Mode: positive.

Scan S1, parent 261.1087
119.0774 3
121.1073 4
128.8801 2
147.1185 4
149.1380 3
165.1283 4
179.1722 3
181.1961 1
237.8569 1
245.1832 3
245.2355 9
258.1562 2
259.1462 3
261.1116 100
The ion is C13H18NaO4+. Another ion of the same compound would help confirm this. Retention time: 411 s.

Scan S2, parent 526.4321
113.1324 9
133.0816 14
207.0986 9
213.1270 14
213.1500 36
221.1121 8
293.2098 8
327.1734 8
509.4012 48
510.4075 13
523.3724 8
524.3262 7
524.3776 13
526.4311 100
Tentative composition C27H60NO8+. A better scan would help confirm this. Retention time: 411 s.

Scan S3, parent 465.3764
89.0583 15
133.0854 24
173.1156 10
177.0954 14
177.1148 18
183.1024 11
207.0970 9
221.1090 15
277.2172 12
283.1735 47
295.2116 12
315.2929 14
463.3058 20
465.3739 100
Tentative composition C25H53O7+. Retention time: 412 s.

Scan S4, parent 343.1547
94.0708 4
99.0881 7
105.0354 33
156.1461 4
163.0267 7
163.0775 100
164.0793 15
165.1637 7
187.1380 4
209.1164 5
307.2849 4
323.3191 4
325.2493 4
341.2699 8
Tentatively Di(propylene glycol) dibenzoate, CC(COCC(C)OC(=O)c1ccccc1)OC(=O)c1ccccc1 (C20H22O5, [M+H]+). Some main peaks are unassigned, so the spectrum may be mixed. Retention time: 412 s.

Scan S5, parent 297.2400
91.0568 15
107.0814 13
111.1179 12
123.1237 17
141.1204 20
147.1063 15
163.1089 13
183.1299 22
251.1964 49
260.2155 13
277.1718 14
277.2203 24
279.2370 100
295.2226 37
Tentative composition C18H33O3+. A better scan would help confirm this. Some main peaks are unassigned, so the spectrum may be mixed. Retention time: 417 s.

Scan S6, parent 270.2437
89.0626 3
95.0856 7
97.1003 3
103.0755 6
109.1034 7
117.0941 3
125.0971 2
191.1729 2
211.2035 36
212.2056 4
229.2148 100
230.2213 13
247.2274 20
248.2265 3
Tentative composition C16H32NO2+. (p = 0.84). Retention time: 418 s.
Assigned peaks: m/z 95.0856 C7H11+ (loss of C9H21NO2) | m/z 103.0755 C5H11O2+ (loss of C11H21N) | m/z 211.2035 C14H27O+ (loss of C2H5NO) | m/z 229.2148 C14H29O2+ (loss of C2H3N)

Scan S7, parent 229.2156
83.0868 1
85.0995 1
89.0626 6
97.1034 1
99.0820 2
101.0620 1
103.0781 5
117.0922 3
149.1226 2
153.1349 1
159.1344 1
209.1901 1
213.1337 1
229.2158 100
Tentative composition C14H29O2+. Retention time: 418 s.

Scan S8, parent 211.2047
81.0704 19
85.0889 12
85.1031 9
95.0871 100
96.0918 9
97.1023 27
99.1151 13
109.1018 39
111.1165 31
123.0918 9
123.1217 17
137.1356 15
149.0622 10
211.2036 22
Ion C14H27O+, likely [M+H]+ of C14H26O; structure open. (p = 0.70). Retention time: 419 s.
Assigned peaks: m/z 81.0704 C6H9+ (loss of C8H18O) | m/z 95.0871 C7H11+ (loss of C7H16O) | m/z 97.1023 C7H13+ (loss of C7H14O) | m/z 99.1151 C7H15+ (loss of C7H12O) | m/z 109.1018 C8H13+ (loss of C6H14O) | m/z 111.1165 C8H15+ (loss of C6H12O) | m/z 211.2036 precursor

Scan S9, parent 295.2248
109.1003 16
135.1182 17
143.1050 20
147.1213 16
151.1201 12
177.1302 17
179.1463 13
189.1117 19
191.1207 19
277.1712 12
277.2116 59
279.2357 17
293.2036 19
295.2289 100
Tentative composition C18H31O3+. Retention time: 421 s.

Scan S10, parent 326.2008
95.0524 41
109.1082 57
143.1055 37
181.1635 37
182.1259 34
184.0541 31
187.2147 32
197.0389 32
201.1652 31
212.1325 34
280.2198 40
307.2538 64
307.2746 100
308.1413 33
No confident formula. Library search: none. Retention time: 423 s.

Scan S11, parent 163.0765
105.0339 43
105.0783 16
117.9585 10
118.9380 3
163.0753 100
The ion is C10H11O2+. A better scan would help confirm this. (p = 0.93). Retention time: 425 s.
Structure candidates for C10H10O2 [M+H]+, most likely first: Benzoylacetone, CC(=O)CC(=O)c1ccccc1 (0.33) | Allyl benzoate, C=CCOC(=O)c1ccccc1 (0.14) | none of these (0.53)
Assigned peaks: m/z 105.0339 C7H5O+ (loss of C3H6O) | m/z 163.0753 precursor

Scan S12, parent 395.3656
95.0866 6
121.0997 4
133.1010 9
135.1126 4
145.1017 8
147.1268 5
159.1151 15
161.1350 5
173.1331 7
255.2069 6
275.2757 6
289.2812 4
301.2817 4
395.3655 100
Tentative composition C29H47+. A better scan would help confirm this. Retention time: 426 s.

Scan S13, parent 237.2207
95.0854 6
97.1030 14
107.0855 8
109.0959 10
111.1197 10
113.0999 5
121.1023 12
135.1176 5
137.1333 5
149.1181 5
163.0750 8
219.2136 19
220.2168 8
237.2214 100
The ion is C16H29O+. Retention time: 427 s.

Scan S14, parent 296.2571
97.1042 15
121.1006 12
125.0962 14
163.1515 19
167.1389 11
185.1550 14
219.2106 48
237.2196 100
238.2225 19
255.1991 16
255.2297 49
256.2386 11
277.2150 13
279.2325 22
Tentative composition C18H34NO2+. A better scan would help confirm this. (p = 0.80). Retention time: 427 s.
Assigned peaks: m/z 121.1006 C9H13+ (loss of C9H21NO2) | m/z 125.0962 C8H13O+ (loss of C10H21NO) | m/z 185.1550 C11H21O2+ (loss of C7H13N) | m/z 219.2106 C16H27+ (loss of C2H7NO2) | m/z 237.2196 C16H29O+ (loss of C2H5NO) | m/z 255.2297 C16H31O2+ (loss of C2H3N) | m/z 279.2325 C18H31O2+ (loss of NH3)

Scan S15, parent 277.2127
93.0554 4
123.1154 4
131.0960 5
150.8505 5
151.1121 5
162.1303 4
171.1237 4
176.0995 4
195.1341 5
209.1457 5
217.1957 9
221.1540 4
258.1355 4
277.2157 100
Tentative composition C18H29O2+. A better scan would help confirm this. Retention time: 428 s.

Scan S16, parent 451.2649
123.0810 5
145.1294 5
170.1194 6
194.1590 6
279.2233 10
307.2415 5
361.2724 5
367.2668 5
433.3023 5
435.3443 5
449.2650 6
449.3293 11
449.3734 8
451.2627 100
Tentative composition C23H40NaO7+. Another ion of the same compound would help confirm this. Retention time: 428 s.

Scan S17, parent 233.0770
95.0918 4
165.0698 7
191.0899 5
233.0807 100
The ion is C11H14NaO4+. Another ion of the same compound would help confirm this. Retention time: 429 s.

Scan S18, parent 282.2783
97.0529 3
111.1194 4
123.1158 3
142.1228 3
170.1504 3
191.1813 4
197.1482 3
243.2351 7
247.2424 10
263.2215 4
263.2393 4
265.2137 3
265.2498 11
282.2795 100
Tentative composition C18H36NO+. Retention time: 433 s.

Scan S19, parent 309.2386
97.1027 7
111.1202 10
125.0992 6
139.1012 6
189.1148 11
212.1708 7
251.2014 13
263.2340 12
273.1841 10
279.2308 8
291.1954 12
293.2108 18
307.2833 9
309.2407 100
The ion is C17H34NaO3+. Another ion of the same compound would help confirm this. Retention time: 434 s.

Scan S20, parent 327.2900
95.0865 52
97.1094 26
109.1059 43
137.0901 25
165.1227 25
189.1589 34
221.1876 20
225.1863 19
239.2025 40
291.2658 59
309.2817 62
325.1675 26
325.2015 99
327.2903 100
Tentative composition C20H39O3+. Another ion of the same compound would help confirm this. Some main peaks are unassigned, so the spectrum may be mixed. Retention time: 437 s.

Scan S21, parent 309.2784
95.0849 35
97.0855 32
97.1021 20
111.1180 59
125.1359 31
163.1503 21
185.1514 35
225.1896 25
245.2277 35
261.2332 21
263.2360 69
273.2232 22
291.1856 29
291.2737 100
Tentative composition C20H37O2+. Some main peaks are unassigned, so the spectrum may be mixed. Retention time: 437 s.

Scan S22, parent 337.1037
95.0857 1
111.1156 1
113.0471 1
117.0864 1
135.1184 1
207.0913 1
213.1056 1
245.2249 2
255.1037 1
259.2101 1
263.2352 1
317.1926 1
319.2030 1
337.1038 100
The ion is C18H18NaO5+. Another ion of the same compound would help confirm this. Retention time: 438 s.

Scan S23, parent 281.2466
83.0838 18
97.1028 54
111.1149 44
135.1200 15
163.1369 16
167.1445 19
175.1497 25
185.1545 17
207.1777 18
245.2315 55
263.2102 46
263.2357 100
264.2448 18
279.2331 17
A weak lead: FA 18:2, C18H32O2, [M+H]+. Retention time: 438 s.

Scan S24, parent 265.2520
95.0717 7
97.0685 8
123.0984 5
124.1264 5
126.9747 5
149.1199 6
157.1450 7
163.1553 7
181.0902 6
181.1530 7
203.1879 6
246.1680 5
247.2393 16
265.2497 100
Tentative composition C18H33O+. A better scan would help confirm this. Retention time: 439 s.

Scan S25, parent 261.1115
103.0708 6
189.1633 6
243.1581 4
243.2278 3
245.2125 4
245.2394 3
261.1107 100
Tentative composition C13H18NaO4+. Another ion of the same compound would help confirm this. Retention time: 439 s.

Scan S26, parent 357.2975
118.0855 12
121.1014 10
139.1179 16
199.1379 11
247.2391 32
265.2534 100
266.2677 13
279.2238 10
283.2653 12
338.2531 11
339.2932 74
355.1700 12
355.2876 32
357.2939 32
Ion C21H41O4+, likely [M+H]+ of C21H40O4; structure open. Likely class: Glycerolipids. (p = 0.78). Retention time: 441 s.
Assigned peaks: m/z 121.1014 C9H13+ | m/z 247.2391 C18H31+ (loss of C3H10O4) | m/z 265.2534 C18H33O+ (loss of C3H8O3) | m/z 283.2653 C18H35O2+ (loss of C3H6O2) | m/z 339.2932 C21H39O3+ (loss of H2O)

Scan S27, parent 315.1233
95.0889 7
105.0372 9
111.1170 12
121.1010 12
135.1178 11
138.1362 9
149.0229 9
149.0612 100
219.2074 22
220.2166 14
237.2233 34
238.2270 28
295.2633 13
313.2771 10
Likely Diethylene glycol dibenzoate, O=C(OCCOCCOC(=O)c1ccccc1)c1ccccc1 (C18H18O5, [M+H]+). Retention time: 442 s.

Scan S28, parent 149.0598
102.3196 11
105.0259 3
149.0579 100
Tentative composition C9H9O2+. May be an in-source fragment. Retention time: 444 s.

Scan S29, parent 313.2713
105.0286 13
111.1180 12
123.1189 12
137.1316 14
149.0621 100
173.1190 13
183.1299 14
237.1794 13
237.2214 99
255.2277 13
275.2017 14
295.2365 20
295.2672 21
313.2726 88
The ion is C19H37O3+. A better scan would help confirm this. Some main peaks are unassigned, so the spectrum may be mixed. Retention time: 445 s.

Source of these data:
Source given for the study: environmental samples
Mass spectrometer: maXis
Study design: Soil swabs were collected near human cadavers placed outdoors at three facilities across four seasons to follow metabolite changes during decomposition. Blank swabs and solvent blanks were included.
Material: soil swab near human cadaver
Method: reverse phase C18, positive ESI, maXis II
Treatment: cadaver decomposition
Setting: semi-arid steppe facility
Data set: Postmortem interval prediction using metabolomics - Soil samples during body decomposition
